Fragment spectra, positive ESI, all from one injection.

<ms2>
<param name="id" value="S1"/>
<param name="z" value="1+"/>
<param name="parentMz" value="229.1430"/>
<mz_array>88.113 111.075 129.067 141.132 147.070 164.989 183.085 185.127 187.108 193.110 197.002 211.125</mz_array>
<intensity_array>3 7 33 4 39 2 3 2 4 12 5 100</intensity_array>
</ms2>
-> Likely formula C12H20O4 ([M+H]+, ion C12H21O4+). Some main peaks are unassigned, so the spectrum may be mixed. Eluted at 8.8 min.

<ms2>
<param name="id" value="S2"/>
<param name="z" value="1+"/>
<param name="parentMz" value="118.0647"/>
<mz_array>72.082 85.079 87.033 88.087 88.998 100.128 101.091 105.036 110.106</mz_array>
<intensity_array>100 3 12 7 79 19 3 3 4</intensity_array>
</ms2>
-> Ion formula probably C8H8N+. A better scan would help confirm this. Some main peaks are unassigned, so the spectrum may be mixed. Eluted at 8.9 min.

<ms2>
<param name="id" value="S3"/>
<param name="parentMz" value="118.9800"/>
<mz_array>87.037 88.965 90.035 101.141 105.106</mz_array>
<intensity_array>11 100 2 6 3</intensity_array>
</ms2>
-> Likely inorganic or metal-containing ion. A better scan would help confirm this. Eluted at 8.8 min.

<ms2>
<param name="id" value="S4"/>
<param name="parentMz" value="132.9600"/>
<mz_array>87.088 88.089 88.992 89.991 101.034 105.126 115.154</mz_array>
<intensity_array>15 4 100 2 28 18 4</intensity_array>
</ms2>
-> Likely inorganic or metal-containing ion. A better scan would help confirm this. Eluted at 8.8 min.

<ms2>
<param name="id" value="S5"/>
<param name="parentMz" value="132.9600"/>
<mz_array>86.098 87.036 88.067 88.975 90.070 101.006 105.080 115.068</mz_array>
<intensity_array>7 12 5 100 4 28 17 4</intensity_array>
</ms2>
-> Likely inorganic or metal-containing ion. A better scan would help confirm this. Eluted at 8.8 min.

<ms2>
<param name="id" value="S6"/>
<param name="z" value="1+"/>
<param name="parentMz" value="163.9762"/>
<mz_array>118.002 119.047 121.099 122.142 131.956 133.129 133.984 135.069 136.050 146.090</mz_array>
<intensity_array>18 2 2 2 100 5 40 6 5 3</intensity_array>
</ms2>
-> Likely inorganic or metal-containing ion. A better scan would help confirm this. Eluted at 8.8 min.

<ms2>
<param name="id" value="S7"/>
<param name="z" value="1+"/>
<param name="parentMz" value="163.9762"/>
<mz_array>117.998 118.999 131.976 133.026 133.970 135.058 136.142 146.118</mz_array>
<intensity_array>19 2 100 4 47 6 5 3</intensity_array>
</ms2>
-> Likely inorganic or metal-containing ion. A better scan would help confirm this. Eluted at 8.8 min.

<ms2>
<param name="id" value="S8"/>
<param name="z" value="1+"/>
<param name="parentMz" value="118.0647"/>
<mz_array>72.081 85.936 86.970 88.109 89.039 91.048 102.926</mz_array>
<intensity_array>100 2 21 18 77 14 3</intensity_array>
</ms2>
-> Ion formula probably C8H8N+. Some main peaks are unassigned, so the spectrum may be mixed. Eluted at 8.9 min.

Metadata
Organism or sample type: Homo sapiens
Instrument: LTQ Orbitrap Velos (Thermo Scientific)
Preparation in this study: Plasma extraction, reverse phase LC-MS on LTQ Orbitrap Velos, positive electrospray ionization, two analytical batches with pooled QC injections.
Material: maternal plasma
Data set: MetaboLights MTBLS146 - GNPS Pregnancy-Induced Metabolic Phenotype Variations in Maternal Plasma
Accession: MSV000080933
